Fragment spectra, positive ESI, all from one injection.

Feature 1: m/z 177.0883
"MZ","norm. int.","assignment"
"55.030","7","C2H3N2+"
"56.050","3","C3H6N+"
"69.045","54","C3H5N2+"
"70.049","2",""
"80.025","3","C3H2N3+ (C4H7N3 lost)"
"82.040","4","C3H4N3+ (C4H5N3 lost)"
"84.056","2",""
"94.040","4","C4H4N3+ (C3H5N3 lost)"
"96.056","21","C4H6N3+ (C3H3N3 lost)"
"121.051","2","C5H5N4+ (C2H4N2 lost)"
"123.067","6","C5H7N4+ (C2H2N2 lost)"
"136.062","3","C5H6N5+ (C2H3N lost)"
"145.029","2",""
"147.044","3",""
"148.062","5","C6H6N5+ (CH3N lost)"
"149.012","3",""
"150.077","3","C6H8N5+ (HCN lost)"
"177.088","100","precursor"
Which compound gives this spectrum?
C7H9N6+; most likely C7H8N6 as [M+H]+. No structure assigned. Estimated probability 0.73. Eluted at 283 s.

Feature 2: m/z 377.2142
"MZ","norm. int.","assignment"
"57.071","8","C4H9+"
"74.097","52","C4H12N+"
"81.070","9","C6H9+"
"93.070","6","C7H9+"
"95.086","9","C7H11+"
"109.102","9","C8H13+"
"119.085","7","C9H11+"
"123.081","7","C8H11O+"
"125.096","9","C8H13O+"
"135.080","9","C9H11O+"
"137.058","6",""
"145.100","7",""
"147.117","7",""
"163.073","45","C6H7N6+"
"177.088","100","C7H9N6+"
"178.092","8",""
"207.099","69","C8H11N6O+"
"208.101","7",""
Identity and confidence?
[M+H]+ of C14H28N6O6; probably COCN(CO)c1nc(N(COC)COC)nc(N(COC)COC)n1 or a near isomer. Estimated probability 0.75. Eluted at 283 s.
Ranked candidates for C14H28N6O6 [M+H]+: COCN(CO)c1nc(N(COC)COC)nc(N(COC)COC)n1, p=0.18 | something else, p=0.82

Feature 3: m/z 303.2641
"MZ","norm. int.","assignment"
"69.070","21","C5H9+"
"74.097","100","C4H12N+"
"81.070","45","C6H9+"
"93.070","22","C7H9+"
"95.086","52","C7H11+"
"105.070","30","C8H9+"
"107.086","54","C8H11+"
"109.102","44","C8H13+"
"119.086","35","C9H11+"
"121.101","37",""
"133.101","37",""
"135.117","24",""
"145.101","25",""
"147.117","24",""
"149.096","19","C10H13O+"
"159.116","28",""
"161.132","23","C12H17+"
"173.132","22",""
What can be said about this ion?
Best ion formula, uncertain: C16H35N2O3+. This ion alone may not settle the call. Estimated probability 0.77. Eluted at 286 s.

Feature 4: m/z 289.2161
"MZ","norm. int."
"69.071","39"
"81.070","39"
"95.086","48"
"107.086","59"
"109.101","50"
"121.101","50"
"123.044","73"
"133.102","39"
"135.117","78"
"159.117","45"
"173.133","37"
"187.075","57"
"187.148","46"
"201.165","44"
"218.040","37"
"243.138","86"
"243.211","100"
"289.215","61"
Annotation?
Precursor loses CH2O2 to 243.211. Low-mass fragments fit 173.133 C13H17+, 123.044 C7H7O2+, 109.101 C8H13+, 107.086 C8H11+, 95.086 C7H11+, 81.070 C6H9+. Eluted at 287 s.

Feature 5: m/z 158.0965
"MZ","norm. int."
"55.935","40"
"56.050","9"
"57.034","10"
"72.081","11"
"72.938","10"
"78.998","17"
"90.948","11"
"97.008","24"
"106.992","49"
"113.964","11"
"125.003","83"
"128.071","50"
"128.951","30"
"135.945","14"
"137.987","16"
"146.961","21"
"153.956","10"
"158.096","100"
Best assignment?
Unassigned. Eluted at 291 s.

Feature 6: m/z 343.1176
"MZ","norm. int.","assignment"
"57.071","2",""
"74.097","13",""
"95.086","3",""
"137.060","3",""
"159.044","4","C10H7O2+"
"177.054","3",""
"207.064","4",""
"281.080","4",""
"282.087","5",""
"295.058","3",""
"295.096","7","C18H15O4+ (CH4O2 lost)"
"309.075","12","C18H13O5+ (CH6O lost)"
"310.083","23",""
"311.086","4",""
"325.107","100","C19H17O5+ (H2O lost)"
"326.110","23",""
"327.113","4",""
"343.116","7","precursor"
Best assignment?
C19H19O6+; most likely C19H18O6 as [M+H]+. No structure assigned. Estimated probability 0.81. Eluted at 291 s.

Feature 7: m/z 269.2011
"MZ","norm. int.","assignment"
"81.070","5","C6H9+"
"95.086","6","C7H11+"
"109.102","14","C8H13+"
"119.086","8","C9H11+"
"131.086","5","C10H11+"
"133.101","6",""
"145.101","6",""
"147.081","8",""
"161.096","6",""
"169.101","6","C13H13+"
"171.117","7","C13H15+ (C5H10N2 lost)"
"185.133","5","C14H17+ (C4H8N2 lost)"
"187.148","11","C14H19+ (C4H6N2 lost)"
"211.122","25",""
"211.147","5",""
"225.164","7","C17H21+ (CH4N2 lost)"
"226.146","100","C15H18N2+•"
"227.150","20",""
Annotation?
C18H25N2+; most likely C18H24N2 as [M+H]+. No structure assigned. Estimated probability 0.84. Eluted at 292 s.

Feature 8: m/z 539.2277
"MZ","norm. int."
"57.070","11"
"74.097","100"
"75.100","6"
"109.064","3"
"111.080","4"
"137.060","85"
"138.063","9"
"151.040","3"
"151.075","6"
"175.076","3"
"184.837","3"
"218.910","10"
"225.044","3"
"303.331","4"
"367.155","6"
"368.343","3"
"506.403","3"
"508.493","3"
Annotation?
Low-mass fragments fit 137.060 C8H9O2+, 57.070 C4H9+. Eluted at 293 s.

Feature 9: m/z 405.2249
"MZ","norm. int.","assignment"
"57.070","9","C4H9+"
"74.097","70",""
"81.070","7","C6H9+"
"93.070","4","C7H9+"
"95.049","5","C6H7O+"
"95.086","6","C7H11+"
"97.065","5","C6H9O+"
"99.045","5","C5H7O2+"
"123.081","4","C8H11O+"
"157.100","5",""
"159.117","5",""
"165.811","5",""
"224.281","8",""
"387.161","4",""
"387.215","100","C21H32NaO5+ (H2O lost)"
"388.218","28",""
"389.221","5",""
"405.225","86","precursor"
Annotation?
C21H34NaO6+; most likely C21H34O6 as [M+Na]+. No structure assigned. Estimated probability 0.89. Eluted at 294 s.

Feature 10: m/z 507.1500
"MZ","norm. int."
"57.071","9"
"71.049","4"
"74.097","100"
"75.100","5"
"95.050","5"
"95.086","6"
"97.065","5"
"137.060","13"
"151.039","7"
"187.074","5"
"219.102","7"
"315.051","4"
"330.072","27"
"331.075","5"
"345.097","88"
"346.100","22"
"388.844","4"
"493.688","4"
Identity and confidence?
C24H27O12+; most likely C24H26O12 as [M+H]+. No structure assigned. Eluted at 296 s.

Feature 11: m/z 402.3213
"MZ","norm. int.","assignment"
"57.070","10","C4H9+"
"74.097","100","C4H12N+"
"75.100","6",""
"81.070","6","C6H9+"
"85.065","2",""
"93.070","5","C7H9+"
"95.085","4","C7H11+"
"99.044","3",""
"107.086","6","C8H11+"
"119.085","3",""
"121.065","3",""
"133.101","5",""
"135.081","3",""
"151.075","4",""
"159.116","4",""
"167.106","4","C10H15O2+"
"303.345","4",""
"330.167","3",""
What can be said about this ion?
Best ion formula, uncertain: C22H44NO5+. Estimated probability 0.51. Eluted at 299 s.

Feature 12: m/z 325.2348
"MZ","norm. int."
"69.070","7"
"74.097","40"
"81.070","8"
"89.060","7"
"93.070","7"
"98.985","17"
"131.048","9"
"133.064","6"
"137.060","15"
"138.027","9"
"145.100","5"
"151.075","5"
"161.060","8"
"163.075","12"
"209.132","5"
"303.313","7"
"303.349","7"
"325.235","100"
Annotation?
Low-mass fragments fit 93.070 C7H9+, 89.060 C4H9O2+, 81.070 C6H9+, 69.070 C5H9+. Commonly read as 89.060 (polyethylene glycol unit), though other structures fit. Eluted at 301 s.

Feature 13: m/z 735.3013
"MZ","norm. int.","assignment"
"59.050","9","C3H7O+"
"70.066","8",""
"74.097","25",""
"81.034","8","C5H5O+"
"86.097","7",""
"110.071","7",""
"137.060","100","C8H9O2+"
"138.063","6",""
"151.039","6","C8H7O3+"
"163.075","10","C10H11O2+"
"174.068","7",""
"175.075","59","C11H11O2+"
"176.078","9",""
"187.074","20",""
"189.091","9","C12H13O2+"
"215.070","7","C13H11O3+"
"233.081","45","C13H13O4+"
"271.097","7","C16H15O4+"
What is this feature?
Best ion formula, uncertain: C40H47O13+. Estimated probability 0.71. Eluted at 301 s.

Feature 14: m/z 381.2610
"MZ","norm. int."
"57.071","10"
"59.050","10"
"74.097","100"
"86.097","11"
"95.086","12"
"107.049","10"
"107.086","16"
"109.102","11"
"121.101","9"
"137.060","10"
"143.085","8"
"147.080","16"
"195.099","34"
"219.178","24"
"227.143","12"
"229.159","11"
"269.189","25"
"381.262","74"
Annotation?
Low-mass fragments fit 147.080 C10H11O+, 143.085 C11H11+, 109.102 C8H13+, 107.086 C8H11+, 107.049 C7H7O+, 95.086 C7H11+, 86.097 C5H12N+. Eluted at 301 s.

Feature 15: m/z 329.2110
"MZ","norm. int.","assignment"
"59.050","33","C3H7O+"
"74.097","100",""
"81.070","20","C6H9+"
"95.086","23","C7H11+"
"98.985","19",""
"107.086","26","C8H11+"
"145.101","18",""
"187.112","20","C13H15O+"
"191.104","21",""
"193.120","33",""
"195.116","33","C15H15+"
"211.147","24",""
"227.143","22","C16H19O+"
"251.180","29","C19H23+ (C2H6O3 lost)"
"252.153","25",""
"267.175","47","C19H23O+ (C2H6O2 lost)"
"269.190","34","C19H25O+ (C2H4O2 lost)"
"285.185","32","C19H25O2+ (C2H4O lost)"
Which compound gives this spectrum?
Best ion formula, uncertain: C21H29O3+. Estimated probability 0.90. Eluted at 301 s.

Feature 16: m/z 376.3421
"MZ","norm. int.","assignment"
"55.055","2",""
"57.070","11","C4H9+"
"73.065","3",""
"74.097","100",""
"75.100","4",""
"95.086","4",""
"105.070","2",""
"107.086","4",""
"109.065","3",""
"109.102","3",""
"135.081","3",""
"147.117","3",""
"149.097","3",""
"171.118","2",""
"177.090","3",""
"224.279","3",""
"331.119","4",""
"359.111","5",""
What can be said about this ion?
Best ion formula, uncertain: C21H46NO4+. Estimated probability 0.90. Eluted at 301 s.

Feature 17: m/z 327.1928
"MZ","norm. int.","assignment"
"57.070","2","C4H9+"
"74.097","12",""
"81.070","2","C6H9+"
"85.065","2","C5H9O+"
"93.070","2","C7H9+"
"95.086","3","C7H11+"
"98.985","7",""
"107.086","3","C8H11+"
"137.060","4","C8H9O2+"
"177.088","3","C9H14NaO2+"
"187.112","2","C13H15O+"
"191.104","8","C10H16NaO2+"
"193.119","15","C10H18NaO2+"
"221.114","5",""
"223.130","6","C11H20NaO3+"
"224.285","2",""
"269.192","2",""
"327.193","100","precursor"
What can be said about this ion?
Best ion formula, uncertain: C19H28NaO3+. Estimated probability 0.69. Eluted at 303 s.
Ranked candidates for C19H28O3 [M+Na]+: 6beta-hydroxytestosterone, CC12CCC(=O)C=C1C(O)CC1C2CCC2(C)C(O)CCC12, p=0.20 | 11beta,17beta-dihydroxyandrost-4-ene-3-one, CC12CCC(=O)C=C1CCC1C2C(O)CC2(C)C(O)CCC12, p=0.07 | 2-hydroxytestosterone, CC12CC(O)C(=O)C=C1CCC1C2CCC2(C)C(O)CCC12, p=0.03 | something else, p=0.70

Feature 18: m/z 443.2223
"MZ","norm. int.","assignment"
"57.071","7","C4H9+"
"73.047","19",""
"74.097","100","C4H12N+"
"75.100","6",""
"91.058","23",""
"93.070","7","C7H9+"
"95.086","6","C7H11+"
"107.085","6","C8H11+"
"149.044","6",""
"167.055","13",""
"177.088","15",""
"207.098","6",""
"218.049","18",""
"225.042","9",""
"359.029","18",""
"381.182","11",""
"383.200","7",""
"413.211","13",""
Annotation?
[M+Na]+ of C16H32N6O7, probably COCOCN(COC)c1nc(N(COC)COC)nc(N(COC)COC)n1. This ion alone may not settle the call. Estimated probability 0.71. Eluted at 303 s.

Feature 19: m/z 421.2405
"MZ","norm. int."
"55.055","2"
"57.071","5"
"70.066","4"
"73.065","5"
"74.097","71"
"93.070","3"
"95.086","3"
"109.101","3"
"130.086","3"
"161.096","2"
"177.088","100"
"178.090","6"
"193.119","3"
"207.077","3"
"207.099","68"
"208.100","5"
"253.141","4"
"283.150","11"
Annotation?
Unknown. Eluted at 303 s.

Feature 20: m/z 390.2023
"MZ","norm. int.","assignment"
"57.070","2",""
"72.082","4",""
"74.061","10","C3H8NO+"
"74.097","12","C4H12N+"
"81.070","2",""
"83.050","2",""
"93.070","1",""
"109.101","1",""
"116.071","3",""
"121.065","1",""
"135.044","2",""
"135.080","1",""
"149.023","2",""
"188.105","1",""
"230.117","100","C14H16NO2+"
"230.139","2",""
"231.121","16",""
"232.123","1",""
Annotation?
C20H28N3O5+; most likely C20H27N3O5 as [M+H]+. No structure assigned. Estimated probability 0.70. Eluted at 305 s.

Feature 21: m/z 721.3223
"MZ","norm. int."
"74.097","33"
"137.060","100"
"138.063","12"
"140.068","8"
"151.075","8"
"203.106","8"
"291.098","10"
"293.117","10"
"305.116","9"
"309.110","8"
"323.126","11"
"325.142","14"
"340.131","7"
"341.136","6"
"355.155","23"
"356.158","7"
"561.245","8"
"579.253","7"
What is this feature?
Low-mass fragments fit 137.060 C8H9O2+, 74.097 C4H12N+. Eluted at 306 s.

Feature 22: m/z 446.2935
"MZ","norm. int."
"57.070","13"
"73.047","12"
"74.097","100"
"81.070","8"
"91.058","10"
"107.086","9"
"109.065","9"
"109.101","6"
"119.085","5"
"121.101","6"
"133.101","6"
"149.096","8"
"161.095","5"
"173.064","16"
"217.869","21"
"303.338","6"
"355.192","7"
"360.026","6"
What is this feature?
Formula candidates: C23H44NO5S+ (score 0.59, explains 66%). If right, neutral C23H43NO5S, [M+H]+. Assuming C23H44NO5S+: peaks explained: 173.064 C8H13O2S+, 161.095 C11H13O+, 149.096 C10H13O+, 119.085 C9H11+, 109.101 C8H13+, 109.065 C7H9O+, 107.086 C8H11+, 91.058 C4H11S+, 81.070 C6H9+, 74.097 C4H12N+, 57.070 C4H9+. Eluted at 306 s.

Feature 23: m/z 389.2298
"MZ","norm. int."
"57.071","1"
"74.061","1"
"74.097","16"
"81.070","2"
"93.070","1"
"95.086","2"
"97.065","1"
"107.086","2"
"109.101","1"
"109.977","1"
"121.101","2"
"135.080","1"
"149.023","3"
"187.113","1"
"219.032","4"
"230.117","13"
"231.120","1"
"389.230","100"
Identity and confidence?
Ion formula C21H34NaO5+; adduct and structure open. This ion alone may not settle the call. Eluted at 307 s.

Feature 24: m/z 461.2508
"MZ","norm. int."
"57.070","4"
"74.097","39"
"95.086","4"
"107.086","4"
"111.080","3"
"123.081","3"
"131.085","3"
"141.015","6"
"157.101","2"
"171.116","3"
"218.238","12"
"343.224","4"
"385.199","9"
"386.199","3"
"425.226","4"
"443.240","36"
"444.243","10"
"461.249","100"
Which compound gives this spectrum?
Best ion formula, uncertain: C24H38NaO7+. Eluted at 309 s.

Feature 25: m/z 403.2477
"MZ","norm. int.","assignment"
"74.097","100",""
"81.070","15","C6H9+"
"95.086","20","C7H11+"
"105.070","15","C8H9+"
"107.086","18","C8H11+"
"109.101","14","C8H13+"
"119.086","16","C9H11+"
"121.101","17",""
"123.117","15",""
"133.101","16",""
"147.117","26",""
"149.096","33","C10H13O+"
"157.101","14","C12H13+"
"161.132","19","C12H17+"
"175.112","57","C12H15O+"
"189.128","30","C13H17O+"
"267.210","15","C20H27+"
"285.221","27","C20H29O+"
What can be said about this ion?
Ion formula C24H35O5+; adduct and structure open. Estimated probability 0.97. Eluted at 309 s.

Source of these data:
Source given for the study: environmental samples
Acquired on: Q Exactive HF
Preparation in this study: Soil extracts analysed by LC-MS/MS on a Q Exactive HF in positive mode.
Method: positive mode LC-MS/MS, Q Exactive HF
Setting: forest
Material: forest soil
Data set: Tuebingen Forest Soil Meta-Metabolome
Accession: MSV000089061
